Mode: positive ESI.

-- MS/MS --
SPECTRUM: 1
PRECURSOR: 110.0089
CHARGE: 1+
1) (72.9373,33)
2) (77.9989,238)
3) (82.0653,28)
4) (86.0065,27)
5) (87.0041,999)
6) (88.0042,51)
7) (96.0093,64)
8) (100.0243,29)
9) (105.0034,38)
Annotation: Probably not a sample metabolite as such: magnesium adduct ion, MgC3H4NO2+. (p = 0.94). RT 0.1 min.

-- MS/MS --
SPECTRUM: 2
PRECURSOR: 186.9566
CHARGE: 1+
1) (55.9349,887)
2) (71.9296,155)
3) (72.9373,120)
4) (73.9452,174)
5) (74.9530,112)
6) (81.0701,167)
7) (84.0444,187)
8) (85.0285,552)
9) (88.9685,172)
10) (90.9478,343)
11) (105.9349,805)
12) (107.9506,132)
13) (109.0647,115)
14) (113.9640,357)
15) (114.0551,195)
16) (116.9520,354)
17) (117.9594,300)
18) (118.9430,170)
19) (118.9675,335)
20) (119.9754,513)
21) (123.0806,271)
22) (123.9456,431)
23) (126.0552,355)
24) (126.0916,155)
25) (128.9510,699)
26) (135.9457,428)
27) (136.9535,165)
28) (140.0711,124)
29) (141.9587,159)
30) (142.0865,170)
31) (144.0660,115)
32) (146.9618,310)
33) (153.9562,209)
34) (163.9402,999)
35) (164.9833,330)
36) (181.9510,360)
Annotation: Reads as inorganic or metal-containing ion. (p = 0.80). RT 0.1 min.

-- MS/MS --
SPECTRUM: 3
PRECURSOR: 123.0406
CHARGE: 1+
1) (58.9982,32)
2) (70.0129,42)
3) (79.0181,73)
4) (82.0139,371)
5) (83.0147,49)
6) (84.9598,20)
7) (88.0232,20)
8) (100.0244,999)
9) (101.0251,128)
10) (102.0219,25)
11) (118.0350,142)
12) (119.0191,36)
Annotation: Probably not a sample metabolite as such: magnesium adduct ion, MgC4H7N2O+. (p = 0.89). RT 0.2 min.

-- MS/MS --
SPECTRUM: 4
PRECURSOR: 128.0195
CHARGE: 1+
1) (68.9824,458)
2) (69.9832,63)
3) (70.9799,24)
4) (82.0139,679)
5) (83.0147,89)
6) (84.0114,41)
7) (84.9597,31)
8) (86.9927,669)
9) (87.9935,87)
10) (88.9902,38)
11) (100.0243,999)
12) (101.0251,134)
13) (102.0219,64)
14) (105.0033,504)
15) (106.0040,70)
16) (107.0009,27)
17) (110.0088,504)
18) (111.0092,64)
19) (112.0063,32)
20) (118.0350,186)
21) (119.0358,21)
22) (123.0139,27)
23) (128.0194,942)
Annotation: Probably not a sample metabolite as such: magnesium adduct ion, MgC3H6NO3+. (p = 0.73). RT 0.2 min.

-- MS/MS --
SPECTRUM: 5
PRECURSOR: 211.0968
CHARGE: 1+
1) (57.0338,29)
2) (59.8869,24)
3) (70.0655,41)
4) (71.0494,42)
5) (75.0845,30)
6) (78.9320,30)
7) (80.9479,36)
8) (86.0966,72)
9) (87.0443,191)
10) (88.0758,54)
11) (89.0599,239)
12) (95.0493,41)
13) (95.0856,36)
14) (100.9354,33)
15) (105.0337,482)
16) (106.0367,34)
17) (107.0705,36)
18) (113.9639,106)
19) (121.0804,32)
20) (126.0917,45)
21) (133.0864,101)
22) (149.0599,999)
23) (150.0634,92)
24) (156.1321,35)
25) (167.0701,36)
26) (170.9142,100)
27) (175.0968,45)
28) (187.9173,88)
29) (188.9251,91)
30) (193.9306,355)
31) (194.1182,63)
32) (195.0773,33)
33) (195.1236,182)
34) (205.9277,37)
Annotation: Tentatively 2-(2-Hydroxyethoxy)ethyl benzoate, O=C(OCCOCCO)c1ccccc1 or a related isomer (C11H14O4, [M+H]+). Class: Benzene and substituted derivatives. (p = 0.52). RT 0.2 min.
Fragment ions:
71.0494: C4H7O+ loss of C7H8O3
87.0443: C4H7O2+ loss of C7H8O2
89.0599: C4H9O2+ loss of C7H6O2
95.0493: C6H7O+ loss of C5H8O3
105.0337: C7H5O+ loss of C4H10O3
149.0599: C9H9O2+ loss of C2H6O2
Chance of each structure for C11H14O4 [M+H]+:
2-(2-Hydroxyethoxy)ethyl benzoate, O=C(OCCOCCO)c1ccccc1 0.43
none of these 0.57

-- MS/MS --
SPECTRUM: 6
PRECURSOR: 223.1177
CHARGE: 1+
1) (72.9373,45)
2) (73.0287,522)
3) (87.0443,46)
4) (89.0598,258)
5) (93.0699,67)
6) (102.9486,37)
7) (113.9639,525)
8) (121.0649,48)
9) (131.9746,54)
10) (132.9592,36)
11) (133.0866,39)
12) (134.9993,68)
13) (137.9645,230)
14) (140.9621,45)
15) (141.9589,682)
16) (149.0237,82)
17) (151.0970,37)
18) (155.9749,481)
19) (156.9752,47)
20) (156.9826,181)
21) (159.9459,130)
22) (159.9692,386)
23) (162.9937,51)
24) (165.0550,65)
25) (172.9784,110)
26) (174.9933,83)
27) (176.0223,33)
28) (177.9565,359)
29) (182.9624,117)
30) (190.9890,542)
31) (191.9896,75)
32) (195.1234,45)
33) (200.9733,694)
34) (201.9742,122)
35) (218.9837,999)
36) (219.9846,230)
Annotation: The ion is C9H19O6+. A better scan would help confirm this. Some main peaks are unassigned, so the spectrum may be mixed. RT 0.2 min.

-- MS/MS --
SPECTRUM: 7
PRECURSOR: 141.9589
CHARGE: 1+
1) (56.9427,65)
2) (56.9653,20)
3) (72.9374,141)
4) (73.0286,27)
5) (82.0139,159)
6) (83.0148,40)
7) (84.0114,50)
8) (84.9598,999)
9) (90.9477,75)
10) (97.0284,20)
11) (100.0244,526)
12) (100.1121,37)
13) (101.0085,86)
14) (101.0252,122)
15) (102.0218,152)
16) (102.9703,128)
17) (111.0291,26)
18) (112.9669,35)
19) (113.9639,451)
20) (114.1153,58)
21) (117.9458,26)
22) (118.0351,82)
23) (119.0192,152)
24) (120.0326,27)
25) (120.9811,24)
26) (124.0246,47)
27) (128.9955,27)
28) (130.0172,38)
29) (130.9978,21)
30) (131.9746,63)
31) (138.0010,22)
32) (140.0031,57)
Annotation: Probably not a sample metabolite as such: iron adduct ion, FeC3H4NO2+. A better scan would help confirm this. (p = 0.95). RT 0.2 min.

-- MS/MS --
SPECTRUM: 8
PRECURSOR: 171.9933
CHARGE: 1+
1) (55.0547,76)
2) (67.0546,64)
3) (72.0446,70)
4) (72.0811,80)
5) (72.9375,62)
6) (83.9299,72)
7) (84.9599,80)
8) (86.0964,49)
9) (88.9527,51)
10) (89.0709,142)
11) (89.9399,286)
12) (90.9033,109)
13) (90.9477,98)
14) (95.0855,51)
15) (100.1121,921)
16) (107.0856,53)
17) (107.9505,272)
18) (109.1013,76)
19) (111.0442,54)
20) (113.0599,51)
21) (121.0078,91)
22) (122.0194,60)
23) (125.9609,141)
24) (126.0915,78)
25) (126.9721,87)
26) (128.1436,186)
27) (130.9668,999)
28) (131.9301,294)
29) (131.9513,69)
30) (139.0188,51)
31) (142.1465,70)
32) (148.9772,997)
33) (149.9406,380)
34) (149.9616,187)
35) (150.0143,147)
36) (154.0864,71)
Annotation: Reads as inorganic or metal-containing ion. (p = 0.80). RT 0.2 min.

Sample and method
Organism: Homo sapiens
Instrument: Q Exactive
Study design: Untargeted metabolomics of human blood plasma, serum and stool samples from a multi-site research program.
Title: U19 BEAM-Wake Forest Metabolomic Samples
